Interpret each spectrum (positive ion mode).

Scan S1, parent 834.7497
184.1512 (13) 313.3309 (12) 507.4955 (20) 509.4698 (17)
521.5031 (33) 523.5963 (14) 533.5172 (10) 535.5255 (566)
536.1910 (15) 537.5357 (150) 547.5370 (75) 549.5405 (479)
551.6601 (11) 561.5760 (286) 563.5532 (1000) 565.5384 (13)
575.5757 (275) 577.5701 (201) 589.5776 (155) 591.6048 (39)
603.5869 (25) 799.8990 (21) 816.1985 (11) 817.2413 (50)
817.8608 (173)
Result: Ion formula C52H100NO6+; adduct and structure open. This scan alone may not settle the call. Retention 71.1 min.

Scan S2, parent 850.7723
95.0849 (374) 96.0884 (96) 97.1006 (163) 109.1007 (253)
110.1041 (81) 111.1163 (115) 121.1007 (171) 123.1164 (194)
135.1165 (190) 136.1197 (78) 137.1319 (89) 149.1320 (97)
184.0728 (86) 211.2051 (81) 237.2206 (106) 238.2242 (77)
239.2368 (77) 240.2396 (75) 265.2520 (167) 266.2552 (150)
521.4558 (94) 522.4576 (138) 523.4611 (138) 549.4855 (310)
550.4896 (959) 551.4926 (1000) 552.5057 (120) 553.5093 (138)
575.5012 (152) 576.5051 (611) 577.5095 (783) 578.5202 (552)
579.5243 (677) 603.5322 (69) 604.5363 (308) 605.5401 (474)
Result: Ion formula probably C53H102NO6+. The selected precursor is its M+2 isotope peak. Retention 71.4 min.

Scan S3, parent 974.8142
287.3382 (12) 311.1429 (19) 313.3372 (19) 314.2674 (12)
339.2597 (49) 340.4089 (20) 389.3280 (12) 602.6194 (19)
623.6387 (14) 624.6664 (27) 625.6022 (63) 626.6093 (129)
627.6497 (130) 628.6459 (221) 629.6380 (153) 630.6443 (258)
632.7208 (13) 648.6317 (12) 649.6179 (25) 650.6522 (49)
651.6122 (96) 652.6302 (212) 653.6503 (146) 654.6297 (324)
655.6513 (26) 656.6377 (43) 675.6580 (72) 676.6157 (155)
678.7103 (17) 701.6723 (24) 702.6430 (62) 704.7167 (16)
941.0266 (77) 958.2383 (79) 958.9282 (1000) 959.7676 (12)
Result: Ion formula probably C63H108NO6+. Retention 71.1 min.

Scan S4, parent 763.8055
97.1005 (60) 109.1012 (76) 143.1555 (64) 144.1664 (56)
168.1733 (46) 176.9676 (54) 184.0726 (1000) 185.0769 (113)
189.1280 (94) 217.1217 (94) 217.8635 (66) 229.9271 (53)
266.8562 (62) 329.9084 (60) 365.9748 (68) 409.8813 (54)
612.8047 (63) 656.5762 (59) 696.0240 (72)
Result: Small ions: 109.1012 C8H13+, 97.1005 C7H13+. No confident formula. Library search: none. Retention 71.7 min.

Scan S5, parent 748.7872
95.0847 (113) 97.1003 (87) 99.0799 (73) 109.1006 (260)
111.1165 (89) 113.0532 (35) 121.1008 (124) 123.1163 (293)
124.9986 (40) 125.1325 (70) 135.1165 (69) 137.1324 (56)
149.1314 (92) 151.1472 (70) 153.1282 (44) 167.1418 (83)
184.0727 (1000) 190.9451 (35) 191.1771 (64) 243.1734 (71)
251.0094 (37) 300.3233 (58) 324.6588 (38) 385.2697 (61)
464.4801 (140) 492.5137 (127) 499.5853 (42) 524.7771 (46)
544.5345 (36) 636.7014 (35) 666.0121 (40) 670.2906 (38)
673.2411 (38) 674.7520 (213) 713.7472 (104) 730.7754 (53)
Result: Small ions: 151.1472 C11H19+, 149.1314 C11H17+, 137.1324 C10H17+, 135.1165 C10H15+, 125.1325 C9H17+, 123.1163 C9H15+, 121.1008 C9H13+, 111.1165 C8H15+, 109.1006 C8H13+, 97.1003 C7H13+, 95.0847 C7H11+. No confident formula. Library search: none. Retention 71.4 min.

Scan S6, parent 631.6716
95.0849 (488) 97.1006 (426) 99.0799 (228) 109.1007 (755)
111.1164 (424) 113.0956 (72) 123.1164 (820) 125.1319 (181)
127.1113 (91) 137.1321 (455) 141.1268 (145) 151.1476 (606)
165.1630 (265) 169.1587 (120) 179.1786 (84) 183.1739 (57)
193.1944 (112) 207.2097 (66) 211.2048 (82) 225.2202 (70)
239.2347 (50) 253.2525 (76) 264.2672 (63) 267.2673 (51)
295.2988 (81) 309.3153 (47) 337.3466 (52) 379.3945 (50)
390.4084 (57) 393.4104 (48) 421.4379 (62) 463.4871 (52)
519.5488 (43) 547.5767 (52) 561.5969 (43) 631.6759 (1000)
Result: Ion formula probably C44H87O+. Retention 71.2 min.
Peak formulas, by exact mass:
- 95.0849 C7H11+
- 97.1006 C7H13+
- 99.0799 C6H11O+
- 109.1007 C8H13+
- 111.1164 C8H15+
- 113.0956 C7H13O+
- 123.1164 C9H15+
- 125.1319 C9H17+
- 127.1113 C8H15O+
- 137.1321 C10H17+
- 141.1268 C9H17O+
- 151.1476 C11H19+
- 165.1630 C12H21+
- 169.1587 C11H21O+
- 179.1786 C13H23+
- 183.1739 C12H23O+
- 193.1944 C14H25+
- 207.2097 C15H27+
- 211.2048 C14H27O+
- 225.2202 C15H29O+
- 253.2525 C17H33O+
- 267.2673 C18H35O+
- 295.2988 C20H39O+
- 309.3153 C21H41O+
- 337.3466 C23H45O+
- 421.4379 C29H57O+
- 463.4871 C32H63O+
- 519.5488 C36H71O+
- 547.5767 C38H75O+ loss of C6H12
- 561.5969 C39H77O+ loss of C5H10
- 631.6759 C44H87O+ (precursor)

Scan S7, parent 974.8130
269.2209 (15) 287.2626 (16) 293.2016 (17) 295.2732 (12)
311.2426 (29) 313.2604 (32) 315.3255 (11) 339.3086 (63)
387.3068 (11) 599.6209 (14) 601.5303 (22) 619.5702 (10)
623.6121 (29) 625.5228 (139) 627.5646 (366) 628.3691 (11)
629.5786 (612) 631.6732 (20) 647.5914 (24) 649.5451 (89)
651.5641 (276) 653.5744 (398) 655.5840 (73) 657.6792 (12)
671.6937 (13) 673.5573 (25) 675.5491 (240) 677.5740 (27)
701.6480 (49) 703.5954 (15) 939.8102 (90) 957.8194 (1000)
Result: Ion formula probably C63H108NO6+. Retention 71.2 min.

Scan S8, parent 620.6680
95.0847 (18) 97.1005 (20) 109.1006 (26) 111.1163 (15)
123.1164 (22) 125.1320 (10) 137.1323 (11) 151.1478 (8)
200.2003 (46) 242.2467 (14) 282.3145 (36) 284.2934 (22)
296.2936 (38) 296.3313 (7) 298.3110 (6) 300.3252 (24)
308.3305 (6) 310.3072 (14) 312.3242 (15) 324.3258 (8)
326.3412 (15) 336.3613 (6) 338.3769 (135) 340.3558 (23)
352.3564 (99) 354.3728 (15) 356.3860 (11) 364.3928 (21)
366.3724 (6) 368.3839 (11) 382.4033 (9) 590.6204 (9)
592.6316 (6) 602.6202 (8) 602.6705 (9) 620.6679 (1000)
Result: Ion formula probably C42H86NO+. Retention 70.8 min.
Peak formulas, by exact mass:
- 95.0847 C7H11+
- 97.1005 C7H13+
- 109.1006 C8H13+
- 111.1163 C8H15+
- 123.1164 C9H15+
- 125.1320 C9H17+
- 137.1323 C10H17+
- 151.1478 C11H19+
- 200.2003 C12H26NO+
- 242.2467 C15H32NO+
- 282.3145 C19H40N+
- 284.2934 C18H38NO+
- 296.2936 C19H38NO+
- 296.3313 C20H42N+
- 300.3252 C19H42NO+
- 308.3305 C21H42N+
- 312.3242 C20H42NO+
- 324.3258 C21H42NO+
- 326.3412 C21H44NO+
- 336.3613 C23H46N+
- 338.3769 C23H48N+
- 340.3558 C22H46NO+
- 352.3564 C23H46NO+
- 354.3728 C23H48NO+
- 356.3860 C23H50NO+
- 364.3928 C25H50N+
- 366.3724 C24H48NO+
- 382.4033 C25H52NO+
- 590.6204 C40H80NO+ loss of C2H6
- 620.6679 C42H86NO+ (precursor)

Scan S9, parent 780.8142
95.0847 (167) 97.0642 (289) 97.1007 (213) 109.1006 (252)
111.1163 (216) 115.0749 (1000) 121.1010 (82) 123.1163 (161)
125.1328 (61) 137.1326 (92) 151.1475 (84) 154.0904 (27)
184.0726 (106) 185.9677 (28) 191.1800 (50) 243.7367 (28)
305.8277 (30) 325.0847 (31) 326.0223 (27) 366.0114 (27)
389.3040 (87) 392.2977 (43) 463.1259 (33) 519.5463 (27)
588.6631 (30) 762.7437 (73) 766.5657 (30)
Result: Small ions: 151.1475 C11H19+, 137.1326 C10H17+, 125.1328 C9H17+, 123.1163 C9H15+, 121.1010 C9H13+, 115.0749 C6H11O2+, 111.1163 C8H15+, 109.1006 C8H13+, 97.1007 C7H13+, 95.0847 C7H11+. No confident formula. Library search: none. Retention 71.2 min.

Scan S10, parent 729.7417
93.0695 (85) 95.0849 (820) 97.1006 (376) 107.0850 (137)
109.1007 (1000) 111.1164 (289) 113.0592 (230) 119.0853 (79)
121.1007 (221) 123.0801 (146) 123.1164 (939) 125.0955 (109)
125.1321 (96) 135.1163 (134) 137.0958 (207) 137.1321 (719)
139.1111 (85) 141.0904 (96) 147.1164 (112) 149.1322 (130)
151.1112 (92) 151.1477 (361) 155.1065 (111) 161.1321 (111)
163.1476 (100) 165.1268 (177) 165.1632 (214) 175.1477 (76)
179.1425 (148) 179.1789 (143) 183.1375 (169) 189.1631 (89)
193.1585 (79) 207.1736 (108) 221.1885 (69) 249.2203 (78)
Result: Candidate ion formulas, none certain: C50H97O2+ (100% of fragment height). If right, neutral C50H96O2, [M+H]+. If C50H97O2+: assigned ions: 249.2203 C17H29O+, 221.1885 C15H25O+, 207.1736 C14H23O+, 193.1585 C13H21O+, 189.1631 C14H21+, 183.1375 C11H19O2+, 179.1789 C13H23+, 179.1425 C12H19O+, 175.1477 C13H19+, 165.1632 C12H21+, 165.1268 C11H17O+, 163.1476 C12H19+, 161.1321 C12H17+, 155.1065 C9H15O2+, 151.1477 C11H19+, 151.1112 C10H15O+, 149.1322 C11H17+, 147.1164 C11H15+, 141.0904 C8H13O2+, 139.1111 C9H15O+, 137.1321 C10H17+, 137.0958 C9H13O+, 135.1163 C10H15+, 125.1321 C9H17+, 125.0955 C8H13O+, 123.1164 C9H15+, 123.0801 C8H11O+, 121.1007 C9H13+, 119.0853 C9H11+, 113.0592 C6H9O2+, 111.1164 C8H15+, 109.1007 C8H13+, 107.0850 C8H11+, 97.1006 C7H13+, 95.0849 C7H11+, 93.0695 C7H9+. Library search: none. Retention 70.9 min.

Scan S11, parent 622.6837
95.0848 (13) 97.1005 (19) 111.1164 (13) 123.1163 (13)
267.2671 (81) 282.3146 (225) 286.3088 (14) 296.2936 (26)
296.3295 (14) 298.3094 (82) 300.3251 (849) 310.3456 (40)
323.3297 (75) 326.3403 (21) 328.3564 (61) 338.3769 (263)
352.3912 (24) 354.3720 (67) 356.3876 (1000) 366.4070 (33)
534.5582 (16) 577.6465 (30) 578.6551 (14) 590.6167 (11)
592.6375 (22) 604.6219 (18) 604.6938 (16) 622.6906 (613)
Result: Candidate ion formulas, none certain: C42H88NO+ (91% of fragment height). If C42H88NO+: assigned ions: 356.3876 C23H50NO+, 354.3720 C23H48NO+, 338.3769 C23H48N+, 328.3564 C21H46NO+, 323.3297 C22H43O+, 310.3456 C21H44N+, 300.3251 C19H42NO+, 298.3094 C19H40NO+, 282.3146 C19H40N+, 267.2671 C18H35O+. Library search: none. Retention 71.2 min.

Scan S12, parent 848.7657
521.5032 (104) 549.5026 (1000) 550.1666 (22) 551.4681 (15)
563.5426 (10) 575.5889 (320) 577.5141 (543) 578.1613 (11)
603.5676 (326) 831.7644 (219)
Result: Ion formula C53H102NO6+; adduct and structure open. This scan alone may not settle the call. Retention 71.3 min.

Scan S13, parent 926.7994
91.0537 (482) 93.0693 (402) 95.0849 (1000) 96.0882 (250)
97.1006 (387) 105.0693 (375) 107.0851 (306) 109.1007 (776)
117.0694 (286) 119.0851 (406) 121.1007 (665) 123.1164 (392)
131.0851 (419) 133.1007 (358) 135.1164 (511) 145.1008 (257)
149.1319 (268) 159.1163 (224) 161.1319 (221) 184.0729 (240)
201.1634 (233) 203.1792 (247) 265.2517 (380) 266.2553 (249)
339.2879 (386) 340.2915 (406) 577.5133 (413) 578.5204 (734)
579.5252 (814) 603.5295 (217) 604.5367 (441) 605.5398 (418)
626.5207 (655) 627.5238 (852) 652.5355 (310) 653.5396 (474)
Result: Ion formula probably C59H106NO6+. Retention 71.3 min.

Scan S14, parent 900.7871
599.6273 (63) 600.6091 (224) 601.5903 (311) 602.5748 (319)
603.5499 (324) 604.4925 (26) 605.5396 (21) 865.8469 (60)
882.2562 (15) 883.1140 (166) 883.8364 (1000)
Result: Ion formula probably C57H104NO6+. The selected precursor is its M+2 isotope peak. Retention 70.9 min.

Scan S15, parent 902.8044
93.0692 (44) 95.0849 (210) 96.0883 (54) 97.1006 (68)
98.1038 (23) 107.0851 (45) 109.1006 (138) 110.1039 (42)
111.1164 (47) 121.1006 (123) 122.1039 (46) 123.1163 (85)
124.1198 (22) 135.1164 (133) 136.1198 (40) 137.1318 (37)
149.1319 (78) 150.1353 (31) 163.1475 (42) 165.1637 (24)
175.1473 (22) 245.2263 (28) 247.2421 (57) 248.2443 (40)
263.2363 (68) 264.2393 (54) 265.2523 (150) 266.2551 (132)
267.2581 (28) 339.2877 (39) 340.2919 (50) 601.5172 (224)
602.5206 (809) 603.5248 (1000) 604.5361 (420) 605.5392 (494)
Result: Small ions: 149.1319 C11H17+, 135.1164 C10H15+, 123.1163 C9H15+, 121.1006 C9H13+, 109.1006 C8H13+, 97.1006 C7H13+, 95.0849 C7H11+. No confident formula. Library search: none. Retention 71.5 min.

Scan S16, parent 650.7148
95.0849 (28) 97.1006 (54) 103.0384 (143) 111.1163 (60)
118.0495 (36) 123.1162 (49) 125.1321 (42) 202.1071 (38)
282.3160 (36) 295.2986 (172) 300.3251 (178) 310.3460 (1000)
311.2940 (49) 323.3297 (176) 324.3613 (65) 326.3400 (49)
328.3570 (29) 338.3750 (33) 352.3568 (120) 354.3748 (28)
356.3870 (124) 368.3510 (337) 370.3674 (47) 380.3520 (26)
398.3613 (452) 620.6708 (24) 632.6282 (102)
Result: Ion formula probably C44H92NO+. This scan alone may not settle the call. Retention 71.0 min.
Peak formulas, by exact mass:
- 97.1006 C7H13+
- 111.1163 C8H15+
- 123.1162 C9H15+
- 125.1321 C9H17+
- 295.2986 C20H39O+
- 300.3251 C19H42NO+
- 310.3460 C21H44N+
- 323.3297 C22H43O+
- 324.3613 C22H46N+
- 326.3400 C21H44NO+
- 356.3870 C23H50NO+

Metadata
Source: Homo sapiens
Acquired on: LTQ Orbitrap Velos
Material: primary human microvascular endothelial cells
Treatment: mock infection
Extract: MPLEx chloroform phase (lipids)
Method: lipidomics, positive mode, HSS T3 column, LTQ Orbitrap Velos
Time: 36 h
Study: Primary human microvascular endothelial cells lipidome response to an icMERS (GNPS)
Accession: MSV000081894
